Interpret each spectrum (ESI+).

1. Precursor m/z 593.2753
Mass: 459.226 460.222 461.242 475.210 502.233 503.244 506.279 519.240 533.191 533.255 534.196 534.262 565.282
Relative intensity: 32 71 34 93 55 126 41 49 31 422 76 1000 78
ion: - - - - [C29H32N3O5+ (C6H5N lost)] [C32H31N4O2+ (C3H6O3 lost)] [C33H36N3O2+ (C2HNO3 lost)] - - [C33H33N4O3+ (C2H4O2 lost)] - - [C34H37N4O4+ (CO lost)]
Interpretation: Best ion formula, uncertain: C35H37N4O5+. Class: Tetrapyrroles and derivatives. RT = 21.8 min

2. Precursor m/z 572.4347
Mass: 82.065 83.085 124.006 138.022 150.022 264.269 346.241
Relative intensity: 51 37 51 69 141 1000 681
ion: [C5H8N+] - [C2H6NO3S+] [C3H8NO3S+] [C4H8NO3S+] [C18H34N+] [C18H36NO3S+]
Interpretation: Ion C32H62NO5S+, likely [M+H]+ of C32H61NO5S; structure open. Class: Fatty Acyls. RT = 22.4 min.
Possible structures (probability): CCCCC=CCCCCCCCC(=O)NC(CS(=O)(=O)O)C(O)C=CCCCCCCCCCCCCC as [M+H]+ 0.43; CCCCCCCCCCCCCC=CC(O)C(CS(=O)(=O)O)NC(=O)C(O)CCCCCCCCCCCC as [M+H-H2O]+ 0.08; other 0.49

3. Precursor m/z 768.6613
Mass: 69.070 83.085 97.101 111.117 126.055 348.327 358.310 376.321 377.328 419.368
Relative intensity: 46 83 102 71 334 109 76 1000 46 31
ion: [C5H9+] [C6H11+] [C7H13+] [C8H15+] [C6H8NO2+] - [C24H40NO+] [C24H42NO2+] - -
Interpretation: Best ion formula, uncertain: C48H86N3O4+. RT = 22.5 min

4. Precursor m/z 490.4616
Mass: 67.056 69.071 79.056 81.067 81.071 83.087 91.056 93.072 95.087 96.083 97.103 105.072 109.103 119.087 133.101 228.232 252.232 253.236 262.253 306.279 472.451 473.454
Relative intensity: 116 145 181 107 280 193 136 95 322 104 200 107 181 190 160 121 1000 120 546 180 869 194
ion: - - - - - - - - - - - - - - [C10H13+] [C14H30NO+] [C16H30NO+] - [C18H32N+] [C20H36NO+] [C32H58NO+ (H2O lost)] -
Interpretation: Likely the lipid Cer 32:2;O2 (C32H61NO3, [M+H-H2O]+). RT = 21.5 min

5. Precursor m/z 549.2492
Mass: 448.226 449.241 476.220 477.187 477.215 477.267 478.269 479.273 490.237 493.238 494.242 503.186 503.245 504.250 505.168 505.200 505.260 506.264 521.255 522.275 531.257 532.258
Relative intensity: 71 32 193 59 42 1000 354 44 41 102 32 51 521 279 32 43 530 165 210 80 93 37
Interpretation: Ion C33H33N4O4+, likely [M+H]+ of C33H32N4O4; structure open. RT = 21.4 min

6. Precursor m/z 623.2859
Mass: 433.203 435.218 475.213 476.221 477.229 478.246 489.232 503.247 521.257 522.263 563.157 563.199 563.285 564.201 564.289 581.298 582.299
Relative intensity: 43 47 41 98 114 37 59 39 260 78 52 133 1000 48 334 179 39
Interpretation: Best ion formula, uncertain: C36H39N4O6+. A better scan would help confirm this. RT = 21.1 min

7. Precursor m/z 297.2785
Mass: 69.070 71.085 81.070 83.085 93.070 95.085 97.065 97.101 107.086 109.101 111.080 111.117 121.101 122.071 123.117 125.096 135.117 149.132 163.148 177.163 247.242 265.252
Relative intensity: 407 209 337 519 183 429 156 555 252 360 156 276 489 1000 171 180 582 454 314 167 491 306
ion: [C5H9+] [C5H11+] [C6H9+] [C6H11+] [C7H9+] [C7H11+] [C6H9O+] [C7H13+] [C8H11+] [C8H13+] [C7H11O+] [C8H15+] [C9H13+] - [C9H15+] [C8H13O+] [C10H15+] [C11H17+] [C12H19+] - [C18H31+ (CH6O2 lost)] [C18H33O+ (CH4O lost)]
Interpretation: The ion is C19H37O2+. RT = 21.8 min

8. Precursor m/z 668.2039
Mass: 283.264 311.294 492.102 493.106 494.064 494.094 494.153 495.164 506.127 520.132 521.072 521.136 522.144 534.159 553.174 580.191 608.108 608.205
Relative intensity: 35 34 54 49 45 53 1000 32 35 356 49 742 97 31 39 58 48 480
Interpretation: Ranked ion formulas (unconfirmed): C34H35N3NaO8S+ (score 0.12, explains 90%). RT = 22.0 min

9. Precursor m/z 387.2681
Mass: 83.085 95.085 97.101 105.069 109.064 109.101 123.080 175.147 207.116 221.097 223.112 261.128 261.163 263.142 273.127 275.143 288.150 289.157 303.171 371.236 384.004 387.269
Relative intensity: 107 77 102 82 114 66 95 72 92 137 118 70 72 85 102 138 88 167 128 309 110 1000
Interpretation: By mass alone: 123.080 C8H11O+, 109.101 C8H13+, 109.064 C7H9O+, 97.101 C7H13+, 95.085 C7H11+, 83.085 C6H11+. RT = 22.1 min

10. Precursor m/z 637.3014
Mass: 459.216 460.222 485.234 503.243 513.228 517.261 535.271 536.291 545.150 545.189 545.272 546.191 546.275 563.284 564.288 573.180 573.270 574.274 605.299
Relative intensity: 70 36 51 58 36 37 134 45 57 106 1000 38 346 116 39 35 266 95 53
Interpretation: The ion is C37H41N4O6+. A better scan would help confirm this. RT = 22.0 min

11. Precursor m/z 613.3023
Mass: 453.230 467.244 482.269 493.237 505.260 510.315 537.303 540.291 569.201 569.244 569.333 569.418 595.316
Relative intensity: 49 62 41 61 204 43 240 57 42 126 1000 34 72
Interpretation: The ion is C35H41N4O6+. A better scan would help confirm this. Much of the strong signal is not assigned to this ion. RT = 21.0 min

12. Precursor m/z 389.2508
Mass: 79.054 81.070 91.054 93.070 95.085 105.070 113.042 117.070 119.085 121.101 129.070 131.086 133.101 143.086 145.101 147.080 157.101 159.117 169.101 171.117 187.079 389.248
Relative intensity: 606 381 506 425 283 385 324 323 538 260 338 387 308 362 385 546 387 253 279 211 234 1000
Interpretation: By mass alone: 171.117 C13H15+, 169.101 C13H13+, 159.117 C12H15+, 157.101 C12H13+, 145.101 C11H13+, 143.086 C11H11+, 133.101 C10H13+, 131.086 C10H11+, 129.070 C10H9+, 121.101 C9H13+, 119.085 C9H11+, 117.070 C9H9+, 105.070 C8H9+, 95.085 C7H11+, 93.070 C7H9+, 91.054 C7H7+, 81.070 C6H9+, 79.054 C6H7+. Possible markers: 91.054 (benzyl or tropylium). Ranked ion formulas (unconfirmed): C24H37O2S+ (score 0.15, explains 100%); C18H38NaO7+ (score 0.15, explains 91%). RT = 21.5 min

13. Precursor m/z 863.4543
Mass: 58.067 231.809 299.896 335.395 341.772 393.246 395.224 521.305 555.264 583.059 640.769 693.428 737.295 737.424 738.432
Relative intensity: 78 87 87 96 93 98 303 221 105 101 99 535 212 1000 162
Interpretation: The ion is C47H68NaO13+. Another ion of the same compound would help confirm this. RT = 21.0 min

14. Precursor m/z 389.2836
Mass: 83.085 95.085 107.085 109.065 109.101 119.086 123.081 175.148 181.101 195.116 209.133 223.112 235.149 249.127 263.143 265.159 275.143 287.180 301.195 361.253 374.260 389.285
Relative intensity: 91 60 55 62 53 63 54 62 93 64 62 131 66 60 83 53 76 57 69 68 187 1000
ion: [C6H11+] [C7H11+] [C8H11+] [C7H9O+] [C8H13+] [C9H11+] [C8H11O+] [C13H19+] [C14H13+] [C15H15+] [C16H17+] [C16H15O+] [C18H19+] [C18H17O+] [C19H19O+] [C19H21O+] [C20H19O+] [C22H23+] [C23H25+ (C5H12O lost)] [C26H33O+ (C2H4 lost)] [C27H34O+•] [C28H37O+ (precursor)]
Interpretation: Best ion formula, uncertain: C28H37O+. Another ion of the same compound would help confirm this. RT = 22.3 min

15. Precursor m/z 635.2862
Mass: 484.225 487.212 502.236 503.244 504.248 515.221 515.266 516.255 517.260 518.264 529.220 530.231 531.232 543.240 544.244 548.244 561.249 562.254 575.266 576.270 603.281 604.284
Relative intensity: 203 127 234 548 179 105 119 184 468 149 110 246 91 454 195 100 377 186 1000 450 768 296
ion: - - - [C32H31N4O2+] - [C35H31O4+] - - - - [C30H31N3O6+•] - - [C34H31N4O3+ (C3H8O3 lost)] - [C35H34NO5+ (C2H5N3O lost)] [C34H33N4O4+ (C3H6O2 lost)] - [C35H35N4O4+ (C2H4O2 lost)] - - -
Interpretation: Best ion formula, uncertain: C37H39N4O6+. Class: Tetrapyrroles and derivatives. RT = 21.9 min

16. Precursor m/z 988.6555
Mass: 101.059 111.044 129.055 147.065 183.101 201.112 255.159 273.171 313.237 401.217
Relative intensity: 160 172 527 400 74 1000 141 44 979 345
ion: [C5H9O2+] [C6H7O2+] [C6H9O3+] [C6H11O4+] [C10H15O3+] [C10H17O4+] [C14H23O4+] - [C18H33O4+] [C20H33O8+]
Interpretation: Best ion formula, uncertain: C52H94NO16+. RT = 22.6 min

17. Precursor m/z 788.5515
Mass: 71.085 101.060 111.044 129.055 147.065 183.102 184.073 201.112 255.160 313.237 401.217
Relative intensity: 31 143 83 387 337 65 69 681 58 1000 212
ion: - [C5H9O2+] [C6H7O2+] [C6H9O3+] [C6H11O4+] [C10H15O3+] - [C10H17O4+] [C14H23O4+] [C18H33O4+] [C20H33O8+]
Interpretation: Ion C42H78NO12+, likely [M+NH4]+ of C42H74O12; structure open. RT = 22.4 min

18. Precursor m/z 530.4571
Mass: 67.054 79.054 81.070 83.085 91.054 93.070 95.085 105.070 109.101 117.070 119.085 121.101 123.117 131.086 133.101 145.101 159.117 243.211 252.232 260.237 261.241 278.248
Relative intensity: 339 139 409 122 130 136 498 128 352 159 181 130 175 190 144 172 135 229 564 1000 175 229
ion: [C5H7+] [C6H7+] [C6H9+] [C6H11+] [C7H7+] [C7H9+] [C7H11+] [C8H9+] [C8H13+] [C9H9+] [C9H11+] [C9H13+] [C9H15+] [C10H11+] [C10H13+] [C11H13+] [C12H15+] [C18H27+] [C16H30NO+] [C18H30N+] - [C18H32NO+]
Interpretation: Ion C34H60NO3+, likely [M+H]+ of C34H59NO3; structure open. Class: Fatty Acyls. RT = 22.6 min

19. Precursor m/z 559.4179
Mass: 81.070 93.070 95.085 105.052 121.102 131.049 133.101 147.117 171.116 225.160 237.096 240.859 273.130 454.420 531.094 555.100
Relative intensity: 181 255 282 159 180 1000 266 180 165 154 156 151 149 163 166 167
ion: [C6H9+] [C7H9+] [C7H11+] - [C9H13+] [C9H7O+] [C10H13+] [C11H15+] [C13H15+] - [C9H17O7+] - [C11H22NaO6+] - - -
Interpretation: Ion C29H60NaO8+, likely [M+Na]+ of C29H60O8; structure open. Class: Organooxygen compounds. Another ion of the same compound would help confirm this. RT = 21.1 min

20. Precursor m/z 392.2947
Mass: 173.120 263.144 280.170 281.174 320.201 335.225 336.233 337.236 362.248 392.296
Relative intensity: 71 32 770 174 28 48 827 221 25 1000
ion: - - [C19H22NO+] - - - [C23H30NO+ (C4H8 lost)] - - [C27H38NO+ (precursor)]
Interpretation: Ion C27H38NO+, likely [M+H]+ of C27H37NO; structure open. RT = 21.7 min

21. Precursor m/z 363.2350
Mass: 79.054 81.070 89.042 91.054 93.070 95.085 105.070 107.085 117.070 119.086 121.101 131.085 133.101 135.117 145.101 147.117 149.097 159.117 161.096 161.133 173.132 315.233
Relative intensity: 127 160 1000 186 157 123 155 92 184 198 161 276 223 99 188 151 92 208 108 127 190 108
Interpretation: Ranked ion formulas (unconfirmed): C22H35O2S+ (score 0.86, explains 96%). Under C22H35O2S+: main product ions: 173.132 C13H17+, 161.133 C12H17+, 161.096 C11H13O+, 159.117 C12H15+, 149.097 C10H13O+, 147.117 C11H15+, 145.101 C11H13+, 135.117 C10H15+, 133.101 C10H13+, 131.085 C10H11+, 121.101 C9H13+, 119.086 C9H11+, 117.070 C9H9+, 107.085 C8H11+, 105.070 C8H9+, 95.085 C7H11+, 93.070 C7H9+, 91.054 C7H7+, 89.042 C4H9S+, 81.070 C6H9+, 79.054 C6H7+. RT = 21.1 min

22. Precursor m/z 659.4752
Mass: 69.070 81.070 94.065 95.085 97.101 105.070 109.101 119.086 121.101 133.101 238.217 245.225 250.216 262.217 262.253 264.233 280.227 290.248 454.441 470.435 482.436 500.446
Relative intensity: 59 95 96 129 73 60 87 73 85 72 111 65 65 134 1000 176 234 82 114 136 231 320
ion: [C5H9+] [C6H9+] [C6H8N+] [C7H11+] [C7H13+] [C8H9+] [C8H13+] [C9H11+] [C9H13+] [C10H13+] [C15H28NO+] - [C16H28NO+] [C17H28NO+] [C18H32N+] [C17H30NO+] [C17H30NO2+] [C19H32NO+] [C32H56N+] [C32H56NO+] [C33H56NO+] [C33H58NO2+]
Interpretation: Likely the lipid PE-Cer 33:3;O3 (C35H67N2O7P, [M+H]+). RT = 21.2 min

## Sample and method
Source given for the study: environmental samples
Instrument: Q Exactive
Preparation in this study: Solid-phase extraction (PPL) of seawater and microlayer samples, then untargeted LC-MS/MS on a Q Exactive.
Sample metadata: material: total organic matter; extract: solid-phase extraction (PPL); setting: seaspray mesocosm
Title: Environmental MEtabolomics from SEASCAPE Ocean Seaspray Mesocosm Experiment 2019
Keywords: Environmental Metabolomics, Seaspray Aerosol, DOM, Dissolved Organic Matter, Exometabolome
